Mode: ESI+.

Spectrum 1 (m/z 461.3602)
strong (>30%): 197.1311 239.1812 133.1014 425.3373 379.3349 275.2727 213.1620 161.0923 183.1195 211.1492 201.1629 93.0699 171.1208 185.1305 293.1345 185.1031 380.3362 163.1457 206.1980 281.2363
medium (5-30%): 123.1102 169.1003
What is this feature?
Best ion formula, uncertain: C29H49O4+. RT = 503 s

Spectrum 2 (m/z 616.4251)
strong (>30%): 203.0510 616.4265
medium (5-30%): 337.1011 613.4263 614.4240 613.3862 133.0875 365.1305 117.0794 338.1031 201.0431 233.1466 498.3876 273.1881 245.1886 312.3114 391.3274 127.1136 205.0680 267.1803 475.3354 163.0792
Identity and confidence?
Formula: undetermined. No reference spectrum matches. RT = 506 s

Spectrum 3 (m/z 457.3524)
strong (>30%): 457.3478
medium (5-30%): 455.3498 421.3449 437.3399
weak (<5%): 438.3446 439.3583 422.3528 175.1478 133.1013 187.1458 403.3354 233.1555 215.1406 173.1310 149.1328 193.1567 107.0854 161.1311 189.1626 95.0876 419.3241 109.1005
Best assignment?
Fragments with one fitting formula: 149.1328 C11H17+, 133.1013 C10H13+, 109.1005 C8H13+, 107.0854 C8H11+. Formula: undetermined. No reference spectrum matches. RT = 507 s

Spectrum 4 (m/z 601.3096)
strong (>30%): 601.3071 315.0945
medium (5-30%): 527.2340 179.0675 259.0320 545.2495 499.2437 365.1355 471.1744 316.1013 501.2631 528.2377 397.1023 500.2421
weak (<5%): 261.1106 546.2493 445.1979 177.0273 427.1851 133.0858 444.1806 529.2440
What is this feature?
Ion C28H51NaO10P+, likely [M+Na]+ of C28H51O10P; structure open. Confidence 0.81. RT = 511 s.
Annotated peaks: 601.3071: C28H51NaO10P+ (precursor) | 545.2495: C24H43NaO10P+ | 527.2340: C24H41NaO9P+ | 471.1744: C20H33NaO9P+ | 445.1979: C21H34O8P+ | 427.1851: C19H33NaO7P+ | 365.1355: C15H26O8P+ | 315.0945: C12H21NaO6P+ | 261.1106: C15H17O4+ | 179.0675: C8H12NaO3+ | 177.0273: C4H11NaO4P+ | 133.0858: C6H13O3+

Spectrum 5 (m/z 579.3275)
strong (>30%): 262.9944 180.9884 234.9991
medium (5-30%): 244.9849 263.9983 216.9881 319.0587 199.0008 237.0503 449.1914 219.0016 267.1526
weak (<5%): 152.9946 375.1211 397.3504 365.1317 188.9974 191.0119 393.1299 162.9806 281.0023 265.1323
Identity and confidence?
Best ion formula, uncertain: C28H52O10P+. Confidence 0.67. RT = 512 s.
Annotated peaks: 449.1914: C20H34O9P+ | 262.9944: C8H8O8P+ | 244.9849: C8H6O7P+ | 234.9991: C7H8O7P+ | 216.9881: C7H6O6P+ | 180.9884: C4H6O6P+ | 152.9946: C3H6O5P+

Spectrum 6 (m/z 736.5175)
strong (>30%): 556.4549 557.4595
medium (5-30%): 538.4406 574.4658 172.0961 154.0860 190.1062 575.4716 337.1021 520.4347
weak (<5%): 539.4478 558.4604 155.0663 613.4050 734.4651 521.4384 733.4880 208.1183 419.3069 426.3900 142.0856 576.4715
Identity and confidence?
Ion C38H74NO12+, likely [M+H]+ of C38H73NO12; structure open. Confidence 0.79. RT = 517 s.
Annotated peaks: 574.4658: C32H64NO7+ | 556.4549: C32H62NO6+ | 190.1062: C8H16NO4+ | 172.0961: C8H14NO3+ | 154.0860: C8H12NO2+
Candidates for C38H73NO12 [M+H]+, with the chance of each: CCCCCCCCCCCCCCCCCCCCCCC(O)C(=O)NC(COC1OC(CO)C(O)C(O)C1O)C(O)C(O)CCCC(=O)O (in silico): 0.13 | something else: 0.87

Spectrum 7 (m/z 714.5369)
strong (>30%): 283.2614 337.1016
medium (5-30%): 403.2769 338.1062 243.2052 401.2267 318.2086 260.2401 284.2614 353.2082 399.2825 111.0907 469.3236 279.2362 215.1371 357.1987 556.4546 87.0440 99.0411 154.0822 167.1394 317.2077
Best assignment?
Fragments with one fitting formula: 111.0907 C6H11N2+, 87.0440 C4H7O2+. Formula: undetermined. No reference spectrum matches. RT = 518 s

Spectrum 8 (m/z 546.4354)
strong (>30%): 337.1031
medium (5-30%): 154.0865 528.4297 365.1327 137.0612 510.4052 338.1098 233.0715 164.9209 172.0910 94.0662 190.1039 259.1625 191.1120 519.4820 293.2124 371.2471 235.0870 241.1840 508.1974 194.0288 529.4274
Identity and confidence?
Best ion formula, uncertain: C30H60NO7+. Much of the strong signal is not assigned to this ion. RT = 519 s

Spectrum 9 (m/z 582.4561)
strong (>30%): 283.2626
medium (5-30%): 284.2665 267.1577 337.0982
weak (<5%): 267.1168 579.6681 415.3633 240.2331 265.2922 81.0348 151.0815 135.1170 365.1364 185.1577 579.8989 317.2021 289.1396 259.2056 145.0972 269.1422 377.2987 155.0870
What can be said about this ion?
Best ion formula, uncertain: C30H64NO9+. Confidence 0.58. RT = 524 s.
Annotated peaks: 283.2626: C18H35O2+ | 267.1577: C15H23O4+

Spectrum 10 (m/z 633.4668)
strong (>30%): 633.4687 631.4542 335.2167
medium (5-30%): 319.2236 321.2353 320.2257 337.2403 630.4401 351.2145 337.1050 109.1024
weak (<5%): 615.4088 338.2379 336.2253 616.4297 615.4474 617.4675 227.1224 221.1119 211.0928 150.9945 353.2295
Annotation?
Best ion formula, uncertain: C36H66NaO7+. This scan alone may not settle the call. RT = 532 s

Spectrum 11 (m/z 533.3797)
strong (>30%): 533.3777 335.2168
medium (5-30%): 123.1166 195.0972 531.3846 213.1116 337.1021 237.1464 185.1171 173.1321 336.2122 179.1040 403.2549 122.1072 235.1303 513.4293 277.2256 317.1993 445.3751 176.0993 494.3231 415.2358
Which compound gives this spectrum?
Fragments with one fitting formula: 173.1321 C13H17+, 123.1166 C9H15+. Formula: undetermined. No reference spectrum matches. RT = 540 s

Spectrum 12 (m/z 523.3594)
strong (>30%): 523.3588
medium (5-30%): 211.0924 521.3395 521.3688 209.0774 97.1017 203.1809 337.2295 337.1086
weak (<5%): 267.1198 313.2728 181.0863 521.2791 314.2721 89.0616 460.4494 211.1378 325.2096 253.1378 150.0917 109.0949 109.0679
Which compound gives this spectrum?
Best ion formula, uncertain: C28H52NaO7+. RT = 540 s

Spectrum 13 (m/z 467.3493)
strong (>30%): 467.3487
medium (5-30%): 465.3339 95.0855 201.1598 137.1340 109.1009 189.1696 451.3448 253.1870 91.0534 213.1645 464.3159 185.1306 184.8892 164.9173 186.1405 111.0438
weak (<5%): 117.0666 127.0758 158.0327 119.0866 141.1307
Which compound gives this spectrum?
Fragments with one fitting formula: 127.0758 C7H11O2+, 111.0438 C6H7O2+, 109.1009 C8H13+, 95.0855 C7H11+, 91.0534 C7H7+. Formula: undetermined. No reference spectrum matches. RT = 541 s

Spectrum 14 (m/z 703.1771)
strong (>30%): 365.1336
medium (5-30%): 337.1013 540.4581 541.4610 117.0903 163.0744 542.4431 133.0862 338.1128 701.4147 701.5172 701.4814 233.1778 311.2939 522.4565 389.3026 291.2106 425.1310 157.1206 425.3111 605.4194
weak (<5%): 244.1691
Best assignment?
Best ion formula, uncertain: C38H32NaO12+. Confidence 0.58. RT = 548 s.
Annotated peaks: 365.1336: C20H22NaO5+ | 163.0744: C10H11O2+ | 133.0862: C6H13O3+ | 117.0903: C6H13O2+

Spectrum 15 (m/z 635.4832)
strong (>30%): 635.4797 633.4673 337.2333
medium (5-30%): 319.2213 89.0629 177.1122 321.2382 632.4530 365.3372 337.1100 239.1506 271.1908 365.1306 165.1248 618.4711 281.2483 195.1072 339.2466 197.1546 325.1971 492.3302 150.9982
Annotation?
Formula: undetermined. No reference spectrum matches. RT = 554 s

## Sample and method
Species: Homo sapiens
Instrument: maXis
Study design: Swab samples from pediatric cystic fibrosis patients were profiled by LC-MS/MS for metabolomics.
Method: maXis LC-MS/MS
Clinical group: pediatric cystic fibrosis
Title: Pediatric CF samples
Keywords: Cystic fibrosis, pediatric
